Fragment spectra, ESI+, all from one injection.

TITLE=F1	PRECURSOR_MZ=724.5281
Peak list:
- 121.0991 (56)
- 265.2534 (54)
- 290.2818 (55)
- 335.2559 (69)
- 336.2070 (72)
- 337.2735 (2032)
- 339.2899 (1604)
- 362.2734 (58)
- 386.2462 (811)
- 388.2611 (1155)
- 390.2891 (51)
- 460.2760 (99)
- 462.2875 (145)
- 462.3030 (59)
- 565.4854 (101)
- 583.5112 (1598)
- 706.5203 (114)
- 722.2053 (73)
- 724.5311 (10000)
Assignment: A weak lead: PE O-36:5, C41H74NO7P, [M+H]+. Elutes at 385 s.
Assigned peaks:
337.2735 = C21H37O3+
339.2899 = C21H39O3+
583.5112 = C39H67O3+
706.5203 = C41H73NO6P+
724.5311 = precursor

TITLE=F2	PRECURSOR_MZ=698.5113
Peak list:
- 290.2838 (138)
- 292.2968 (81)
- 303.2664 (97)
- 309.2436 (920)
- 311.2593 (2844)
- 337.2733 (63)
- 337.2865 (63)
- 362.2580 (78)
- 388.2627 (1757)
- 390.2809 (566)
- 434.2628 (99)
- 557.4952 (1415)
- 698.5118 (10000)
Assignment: A weak lead: PE O-34:4, C39H72NO7P, [M+H]+. Elutes at 375 s.
Assigned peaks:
290.2838 = C20H36N+
309.2436 = C19H33O3+
311.2593 = C19H35O3+
388.2627 = C20H39NO4P+
557.4952 = C37H65O3+
698.5118 = precursor

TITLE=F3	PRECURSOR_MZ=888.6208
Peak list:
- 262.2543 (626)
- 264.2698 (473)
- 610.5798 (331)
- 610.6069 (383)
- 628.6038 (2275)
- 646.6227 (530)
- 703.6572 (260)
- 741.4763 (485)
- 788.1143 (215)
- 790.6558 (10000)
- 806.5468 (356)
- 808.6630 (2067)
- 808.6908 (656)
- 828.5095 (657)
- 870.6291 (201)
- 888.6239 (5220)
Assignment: A weak lead: SHexCer 42:3;O2, C48H89NO11S, [M+H]+. Elutes at 386 s.
Assigned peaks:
262.2543 = C18H32N+
264.2698 = C18H34N+
790.6558 = C48H88NO7+
808.6630 = C48H90NO8+
888.6239 = precursor

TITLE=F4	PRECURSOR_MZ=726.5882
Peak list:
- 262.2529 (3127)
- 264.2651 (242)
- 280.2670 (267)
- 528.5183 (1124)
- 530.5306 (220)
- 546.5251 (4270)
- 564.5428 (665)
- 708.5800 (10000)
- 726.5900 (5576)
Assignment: A weak lead: HexCer 36:2;O2, C42H79NO8, [M+H]+. Elutes at 380 s.
Assigned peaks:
262.2529 = C18H32N+
546.5251 = C36H68NO2+
708.5800 = C42H78NO7+
726.5900 = precursor

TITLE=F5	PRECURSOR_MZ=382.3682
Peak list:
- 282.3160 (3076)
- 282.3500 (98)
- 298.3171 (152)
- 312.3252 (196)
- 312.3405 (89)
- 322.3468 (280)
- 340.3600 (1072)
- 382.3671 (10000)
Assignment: Ion C24H48NO2+, likely [M+H]+ of C24H47NO2; structure open. Elutes at 383 s.
Assigned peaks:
282.3160 = C19H40N+
312.3252 = C20H42NO+
322.3468 = C22H44N+
382.3671 = precursor

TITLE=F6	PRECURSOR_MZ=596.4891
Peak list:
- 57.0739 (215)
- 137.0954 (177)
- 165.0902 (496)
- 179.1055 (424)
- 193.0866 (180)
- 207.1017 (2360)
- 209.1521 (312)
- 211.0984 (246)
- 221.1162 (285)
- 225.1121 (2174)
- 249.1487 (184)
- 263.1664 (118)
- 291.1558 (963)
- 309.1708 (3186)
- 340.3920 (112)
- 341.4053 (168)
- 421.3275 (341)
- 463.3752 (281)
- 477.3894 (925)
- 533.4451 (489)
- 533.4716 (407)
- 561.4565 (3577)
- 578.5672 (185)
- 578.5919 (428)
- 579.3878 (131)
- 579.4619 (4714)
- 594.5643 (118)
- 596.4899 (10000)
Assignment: Tentative composition C35H66NO6+. Elutes at 385 s.
Assigned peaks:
165.0902 = C10H13O2+
179.1055 = C11H15O2+
207.1017 = C12H15O3+
209.1521 = C13H21O2+
221.1162 = C13H17O3+
225.1121 = C12H17O4+
309.1708 = C17H25O5+
463.3752 = C29H51O4+
533.4451 = C33H59NO4+•
579.4619 = C35H63O6+
596.4899 = precursor

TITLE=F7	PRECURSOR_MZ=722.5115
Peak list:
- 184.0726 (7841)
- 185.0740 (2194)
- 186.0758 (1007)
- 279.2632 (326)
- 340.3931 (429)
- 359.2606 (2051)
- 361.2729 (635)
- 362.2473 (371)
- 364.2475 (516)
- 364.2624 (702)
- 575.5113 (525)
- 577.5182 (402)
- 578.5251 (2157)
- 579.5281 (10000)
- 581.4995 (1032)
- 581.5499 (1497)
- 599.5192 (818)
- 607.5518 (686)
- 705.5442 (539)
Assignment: Tentative composition C41H73NO7P+. Elutes at 380 s.

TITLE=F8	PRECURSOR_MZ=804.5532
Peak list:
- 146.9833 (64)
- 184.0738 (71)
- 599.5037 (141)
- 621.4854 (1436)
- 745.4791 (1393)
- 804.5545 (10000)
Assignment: Ion C44H80NNaO8P+, likely [M+Na]+ of C44H80NO8P; structure open. Elutes at 376 s.
Assigned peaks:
146.9833 = C4H4O4P+
745.4791 = C41H71NaO8P+
804.5545 = precursor

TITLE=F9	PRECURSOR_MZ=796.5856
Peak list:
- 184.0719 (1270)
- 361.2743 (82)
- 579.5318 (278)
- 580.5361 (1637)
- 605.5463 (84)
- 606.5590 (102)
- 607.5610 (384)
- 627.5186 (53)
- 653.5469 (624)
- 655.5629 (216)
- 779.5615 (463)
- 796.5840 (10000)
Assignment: Tentative composition C45H83NO8P+. Elutes at 386 s.
Assigned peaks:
184.0719 = C5H15NO4P+
361.2743 = C23H37O3+
579.5318 = C37H71O4+
605.5463 = C39H73O4+
655.5629 = C43H75O4+
779.5615 = C45H80O8P+
796.5840 = precursor

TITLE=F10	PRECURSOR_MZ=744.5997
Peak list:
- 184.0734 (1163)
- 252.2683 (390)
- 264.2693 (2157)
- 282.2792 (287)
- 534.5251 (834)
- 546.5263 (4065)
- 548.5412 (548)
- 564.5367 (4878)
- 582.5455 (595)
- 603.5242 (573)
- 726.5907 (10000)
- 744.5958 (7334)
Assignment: A weak lead: HexCer 36:1;O3, C42H81NO9, [M+H]+. Elutes at 396 s.
Assigned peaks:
184.0734 = C9H12O4+•
264.2693 = C18H34N+
534.5251 = C35H68NO2+
546.5263 = C36H68NO2+
548.5412 = C36H70NO2+
564.5367 = C36H70NO3+
582.5455 = C36H72NO4+
726.5907 = C42H80NO8+
744.5958 = precursor

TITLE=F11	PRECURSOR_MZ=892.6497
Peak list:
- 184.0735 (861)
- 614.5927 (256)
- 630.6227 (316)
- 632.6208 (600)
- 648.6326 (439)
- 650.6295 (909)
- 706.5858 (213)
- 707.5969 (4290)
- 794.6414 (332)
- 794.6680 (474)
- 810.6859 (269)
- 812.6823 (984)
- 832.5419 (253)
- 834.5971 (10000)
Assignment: Tentative composition C48H92NO11S+. The selected precursor is its M+2 isotope peak. Elutes at 392 s.

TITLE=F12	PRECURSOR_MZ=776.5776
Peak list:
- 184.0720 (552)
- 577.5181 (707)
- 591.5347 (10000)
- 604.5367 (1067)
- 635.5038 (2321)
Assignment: Tentative composition C42H83NO9P+. This scan alone may not settle the call. Elutes at 360 s.
Assigned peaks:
184.0720 = C5H15NO4P+
577.5181 = C37H69O4+
591.5347 = C38H71O4+
635.5038 = C35H72O7P+

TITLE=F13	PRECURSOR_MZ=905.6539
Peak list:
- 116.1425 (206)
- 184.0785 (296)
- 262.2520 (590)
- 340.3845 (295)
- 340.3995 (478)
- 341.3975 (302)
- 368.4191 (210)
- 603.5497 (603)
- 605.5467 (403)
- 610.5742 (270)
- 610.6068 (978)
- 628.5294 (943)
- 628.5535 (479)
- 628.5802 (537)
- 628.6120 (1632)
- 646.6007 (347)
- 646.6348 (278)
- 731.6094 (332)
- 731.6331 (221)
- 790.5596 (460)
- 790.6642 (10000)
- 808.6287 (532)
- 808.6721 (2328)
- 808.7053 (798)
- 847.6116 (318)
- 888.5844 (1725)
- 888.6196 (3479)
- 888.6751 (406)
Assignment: Tentative composition C48H93N2O11S+. This ion alone may not settle the call. Elutes at 386 s.
Assigned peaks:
262.2520 = C18H32N+
628.5294 = C37H74NO4S+
628.5535 = C37H74NO6+
888.6196 = C48H90NO11S+

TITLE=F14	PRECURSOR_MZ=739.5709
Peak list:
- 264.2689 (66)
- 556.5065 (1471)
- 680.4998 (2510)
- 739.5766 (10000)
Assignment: Ion C40H81N2NaO6P+, likely [M+Na]+ of C40H81N2O6P; structure open. Likely class: Sphingolipids. Elutes at 372 s.
Assigned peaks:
680.4998 = C37H72NNaO6P+
739.5766 = precursor

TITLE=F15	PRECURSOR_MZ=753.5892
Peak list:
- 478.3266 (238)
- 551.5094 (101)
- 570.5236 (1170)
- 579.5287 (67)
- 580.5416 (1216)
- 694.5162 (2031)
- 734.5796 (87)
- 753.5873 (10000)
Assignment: Ion C41H83N2NaO6P+, likely [M+Na]+ of C41H83N2O6P; structure open. Likely class: Sphingolipids. Elutes at 394 s.
Assigned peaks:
551.5094 = C32H68N2NaO3+
694.5162 = C38H74NNaO6P+
753.5873 = precursor

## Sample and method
Source: Mus musculus
Treatment: high-fat diet, diet reversed to control
Strain: C57BL/6
Material: sciatic nerve
Time: 24 weeks of age
Data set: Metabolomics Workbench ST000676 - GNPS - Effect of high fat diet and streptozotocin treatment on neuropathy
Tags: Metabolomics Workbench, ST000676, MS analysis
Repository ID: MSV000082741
